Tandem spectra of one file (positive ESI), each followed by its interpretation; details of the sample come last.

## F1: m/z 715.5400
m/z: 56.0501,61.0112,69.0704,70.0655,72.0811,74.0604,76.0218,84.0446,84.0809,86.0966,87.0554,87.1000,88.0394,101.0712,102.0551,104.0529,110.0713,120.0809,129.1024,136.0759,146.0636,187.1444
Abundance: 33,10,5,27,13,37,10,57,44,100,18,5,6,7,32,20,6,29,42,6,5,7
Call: Low-mass fragments fit 136.0759 C8H10NO+, 129.1024 C6H13N2O+, 120.0809 C8H10N+, 110.0713 C5H8N3+, 102.0551 C4H8NO2+, 101.0712 C4H9N2O+, 88.0394 C3H6NO2+, 87.0554 C3H7N2O+, 86.0966 C5H12N+, 84.0809 C5H10N+, 84.0446 C4H6NO+, 74.0604 C3H8NO+, 72.0811 C4H10N+, 70.0655 C4H8N+, 69.0704 C5H9+, 56.0501 C3H6N+. Possible markers: 120.0809 (phenylalanine immonium), 86.0966 (leucine or isoleucine immonium), 84.0809 (lysine or pipecolate immonium). It comes off at 250 s.

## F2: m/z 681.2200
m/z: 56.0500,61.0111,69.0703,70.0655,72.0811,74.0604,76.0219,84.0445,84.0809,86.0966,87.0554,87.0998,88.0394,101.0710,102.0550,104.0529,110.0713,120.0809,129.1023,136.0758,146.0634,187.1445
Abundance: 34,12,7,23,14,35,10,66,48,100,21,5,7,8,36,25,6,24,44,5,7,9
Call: Low-mass fragments fit 129.1023 C6H13N2O+, 120.0809 C8H10N+, 110.0713 C5H8N3+, 102.0550 C4H8NO2+, 101.0710 C4H9N2O+, 88.0394 C3H6NO2+, 87.0554 C3H7N2O+, 86.0966 C5H12N+, 84.0809 C5H10N+, 84.0445 C4H6NO+, 74.0604 C3H8NO+, 72.0811 C4H10N+, 70.0655 C4H8N+, 69.0703 C5H9+, 56.0500 C3H6N+. Possible markers: 120.0809 (phenylalanine immonium), 86.0966 (leucine or isoleucine immonium), 84.0809 (lysine or pipecolate immonium). It comes off at 247 s.

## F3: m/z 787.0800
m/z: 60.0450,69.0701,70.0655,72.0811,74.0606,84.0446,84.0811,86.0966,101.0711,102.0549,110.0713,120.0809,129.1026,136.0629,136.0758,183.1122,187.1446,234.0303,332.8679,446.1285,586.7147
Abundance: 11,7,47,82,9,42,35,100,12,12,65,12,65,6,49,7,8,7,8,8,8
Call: Low-mass fragments fit 136.0758 C8H10NO+, 129.1026 C6H13N2O+, 120.0809 C8H10N+, 110.0713 C5H8N3+, 102.0549 C4H8NO2+, 101.0711 C4H9N2O+, 86.0966 C5H12N+, 84.0811 C5H10N+, 84.0446 C4H6NO+, 74.0606 C3H8NO+, 72.0811 C4H10N+, 70.0655 C4H8N+, 69.0701 C5H9+, 60.0450 C2H6NO+. Possible markers: 136.0758 (tyrosine immonium), 110.0713 (histidine immonium), 86.0966 (leucine or isoleucine immonium). It comes off at 235 s.

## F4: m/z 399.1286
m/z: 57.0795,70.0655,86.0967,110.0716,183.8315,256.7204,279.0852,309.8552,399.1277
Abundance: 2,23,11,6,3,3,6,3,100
assignment: -,C4H8N+,C5H12N+,C5H8N3+,-,-,-,-,C17H20N4NaO6+ (precursor)
Call: Likely Riboflavin, Cc1cc2nc3c(=O)[nH]c(=O)nc-3n(CC(O)C(O)C(O)CO)c2cc1C (C17H20N4O6, [M+Na]+). A better scan would help confirm this. Estimated probability 0.76. It comes off at 148 s.
Structure candidates for C17H20N4O6 [M+Na]+, most likely first: Riboflavin, Cc1cc2nc3c(=O)[nH]c(=O)nc-3n(CC(O)C(O)C(O)CO)c2cc1C 0.76; something else 0.24

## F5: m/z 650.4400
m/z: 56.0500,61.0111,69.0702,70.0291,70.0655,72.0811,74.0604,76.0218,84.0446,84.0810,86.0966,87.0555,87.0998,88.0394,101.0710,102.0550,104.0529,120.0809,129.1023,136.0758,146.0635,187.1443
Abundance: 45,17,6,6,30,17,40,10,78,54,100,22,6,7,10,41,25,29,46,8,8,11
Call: Low-mass fragments fit 136.0758 C8H10NO+, 129.1023 C6H13N2O+, 120.0809 C8H10N+, 102.0550 C4H8NO2+, 101.0710 C4H9N2O+, 88.0394 C3H6NO2+, 87.0555 C3H7N2O+, 86.0966 C5H12N+, 84.0810 C5H10N+, 84.0446 C4H6NO+, 74.0604 C3H8NO+, 72.0811 C4H10N+, 70.0655 C4H8N+, 70.0291 C3H4NO+, 69.0702 C5H9+, 56.0500 C3H6N+. Possible markers: 120.0809 (phenylalanine immonium), 86.0966 (leucine or isoleucine immonium), 84.0810 (lysine or pipecolate immonium). It comes off at 241 s.

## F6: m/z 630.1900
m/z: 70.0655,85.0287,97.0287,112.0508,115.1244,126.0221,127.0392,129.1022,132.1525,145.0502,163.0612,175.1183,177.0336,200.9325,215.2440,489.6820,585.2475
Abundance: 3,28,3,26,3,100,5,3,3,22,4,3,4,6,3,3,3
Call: Low-mass fragments fit 112.0508 C4H6N3O+, 85.0287 C4H5O2+. Tentative formulas, best first: C27H33N3NaO13+, score 0.17. It comes off at 20 s.

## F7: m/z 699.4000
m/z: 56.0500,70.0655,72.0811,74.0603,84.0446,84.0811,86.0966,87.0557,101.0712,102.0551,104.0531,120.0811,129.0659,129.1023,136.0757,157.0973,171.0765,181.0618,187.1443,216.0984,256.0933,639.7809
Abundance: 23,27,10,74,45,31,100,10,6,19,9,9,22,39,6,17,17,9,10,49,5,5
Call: Low-mass fragments fit 171.0765 C7H11N2O3+, 157.0973 C7H13N2O2+, 136.0757 C8H10NO+, 129.1023 C6H13N2O+, 129.0659 C5H9N2O2+, 120.0811 C8H10N+, 102.0551 C4H8NO2+, 101.0712 C4H9N2O+, 87.0557 C3H7N2O+, 86.0966 C5H12N+, 84.0811 C5H10N+, 84.0446 C4H6NO+, 74.0603 C3H8NO+, 72.0811 C4H10N+, 70.0655 C4H8N+, 56.0500 C3H6N+. Possible markers: 86.0966 (leucine or isoleucine immonium), 84.0811 (lysine or pipecolate immonium), 84.0446 (glutamate or glutamine fragment). It comes off at 240 s.

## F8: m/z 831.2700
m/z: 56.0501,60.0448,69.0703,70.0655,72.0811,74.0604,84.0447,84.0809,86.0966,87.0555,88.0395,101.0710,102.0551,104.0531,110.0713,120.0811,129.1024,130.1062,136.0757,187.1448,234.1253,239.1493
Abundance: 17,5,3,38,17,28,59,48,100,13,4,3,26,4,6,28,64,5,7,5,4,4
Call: Low-mass fragments fit 136.0757 C8H10NO+, 129.1024 C6H13N2O+, 120.0811 C8H10N+, 110.0713 C5H8N3+, 102.0551 C4H8NO2+, 87.0555 C3H7N2O+, 86.0966 C5H12N+, 84.0809 C5H10N+, 84.0447 C4H6NO+, 74.0604 C3H8NO+, 72.0811 C4H10N+, 70.0655 C4H8N+, 56.0501 C3H6N+. Possible markers: 120.0811 (phenylalanine immonium), 86.0966 (leucine or isoleucine immonium), 84.0809 (lysine or pipecolate immonium). It comes off at 243 s.

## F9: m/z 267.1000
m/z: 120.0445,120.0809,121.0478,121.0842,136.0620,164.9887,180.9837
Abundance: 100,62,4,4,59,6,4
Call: Low-mass fragments fit 120.0809 C8H10N+. Possible markers: 120.0809 (phenylalanine immonium). It comes off at 29 s.

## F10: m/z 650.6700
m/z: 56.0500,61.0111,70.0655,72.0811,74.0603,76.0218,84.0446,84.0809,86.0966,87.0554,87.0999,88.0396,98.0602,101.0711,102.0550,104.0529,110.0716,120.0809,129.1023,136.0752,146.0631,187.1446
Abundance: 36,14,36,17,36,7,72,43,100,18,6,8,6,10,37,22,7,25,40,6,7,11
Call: Low-mass fragments fit 129.1023 C6H13N2O+, 120.0809 C8H10N+, 110.0716 C5H8N3+, 102.0550 C4H8NO2+, 101.0711 C4H9N2O+, 98.0602 C5H8NO+, 88.0396 C3H6NO2+, 87.0554 C3H7N2O+, 86.0966 C5H12N+, 84.0809 C5H10N+, 84.0446 C4H6NO+, 74.0603 C3H8NO+, 72.0811 C4H10N+, 70.0655 C4H8N+, 56.0500 C3H6N+. Possible markers: 120.0809 (phenylalanine immonium), 86.0966 (leucine or isoleucine immonium), 84.0809 (lysine or pipecolate immonium). It comes off at 245 s.

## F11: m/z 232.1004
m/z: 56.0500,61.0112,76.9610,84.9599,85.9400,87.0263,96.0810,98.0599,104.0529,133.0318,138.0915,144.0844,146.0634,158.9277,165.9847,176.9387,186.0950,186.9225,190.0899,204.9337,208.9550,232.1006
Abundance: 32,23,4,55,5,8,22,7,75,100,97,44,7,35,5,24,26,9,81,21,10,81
assignment: C3H6N+ (loss of C7H12O3S),C2H5S+ (loss of C8H13NO3),-,-,-,C4H7S+ (loss of C6H11NO3),C6H10N+ (loss of C4H8O3S),C5H8NO+ (loss of C5H10O2S),C4H10NS+ (loss of C6H8O3),C5H9O2S+ (loss of C5H9NO),C8H12NO+ (loss of C2H6O2S),C7H14NS+ (loss of C3H4O3),C6H12NOS+ (loss of C4H6O2),-,-,-,C9H16NOS+ (loss of CH2O2),-,C8H16NO2S+ (loss of C2H2O),-,-,C10H18NO3S+ (precursor)
Call: Best ion formula, uncertain: C10H18NO3S+. A better scan would help confirm this. Estimated probability 0.76. It comes off at 205 s.
Structure candidates for C10H17NO3S [M+H]+, most likely first: CSCCC(NC(C)=CC(C)=O)C(=O)O (in silico) 0.13; something else 0.87

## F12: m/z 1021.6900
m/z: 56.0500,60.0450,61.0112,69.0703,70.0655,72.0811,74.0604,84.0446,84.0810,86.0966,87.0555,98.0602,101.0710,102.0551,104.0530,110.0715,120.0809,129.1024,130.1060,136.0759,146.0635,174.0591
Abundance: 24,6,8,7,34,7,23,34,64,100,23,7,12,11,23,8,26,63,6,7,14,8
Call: Low-mass fragments fit 136.0759 C8H10NO+, 129.1024 C6H13N2O+, 120.0809 C8H10N+, 110.0715 C5H8N3+, 102.0551 C4H8NO2+, 101.0710 C4H9N2O+, 98.0602 C5H8NO+, 87.0555 C3H7N2O+, 86.0966 C5H12N+, 84.0810 C5H10N+, 84.0446 C4H6NO+, 74.0604 C3H8NO+, 72.0811 C4H10N+, 70.0655 C4H8N+, 69.0703 C5H9+, 60.0450 C2H6NO+, 56.0500 C3H6N+. Possible markers: 120.0809 (phenylalanine immonium), 86.0966 (leucine or isoleucine immonium), 84.0810 (lysine or pipecolate immonium). It comes off at 253 s.

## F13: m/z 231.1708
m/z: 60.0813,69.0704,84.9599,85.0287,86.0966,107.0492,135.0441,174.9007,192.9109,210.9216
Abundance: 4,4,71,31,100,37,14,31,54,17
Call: Best ion formula, uncertain: C11H23N2O3+. Much of the strong signal is not assigned to this ion. It comes off at 40 s.

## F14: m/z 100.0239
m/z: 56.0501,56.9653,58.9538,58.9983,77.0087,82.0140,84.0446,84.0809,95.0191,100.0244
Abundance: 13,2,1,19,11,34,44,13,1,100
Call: Likely magnesium adduct ion: MgC2H6NO2+. A better scan would help confirm this. Estimated probability 0.86. It comes off at 14 s.

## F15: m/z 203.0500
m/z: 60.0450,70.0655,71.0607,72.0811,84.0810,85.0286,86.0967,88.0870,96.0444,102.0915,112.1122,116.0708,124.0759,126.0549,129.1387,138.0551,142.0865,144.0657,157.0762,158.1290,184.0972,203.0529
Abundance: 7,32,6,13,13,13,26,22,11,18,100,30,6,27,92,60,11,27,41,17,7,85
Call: Low-mass fragments fit 157.0762 C10H9N2+, 144.0657 C6H10NO3+, 138.0551 C7H8NO2+, 126.0549 C6H8NO2+, 124.0759 C7H10NO+, 116.0708 C5H10NO2+, 96.0444 C5H6NO+, 85.0286 C4H5O2+, 84.0810 C5H10N+, 72.0811 C4H10N+, 71.0607 C3H7N2+, 70.0655 C4H8N+, 60.0450 C2H6NO+. Possible markers: 70.0655 (proline immonium). It comes off at 26 s.

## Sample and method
Sample origin: Mus musculus
Instrument: Q Exactive
Preparation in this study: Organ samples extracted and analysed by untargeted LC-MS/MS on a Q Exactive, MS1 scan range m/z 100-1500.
Sample metadata: sex: female; material: liver
Data set: ABX 3D Mouse Plates 22-28
Keywords: 3DMouse
Repository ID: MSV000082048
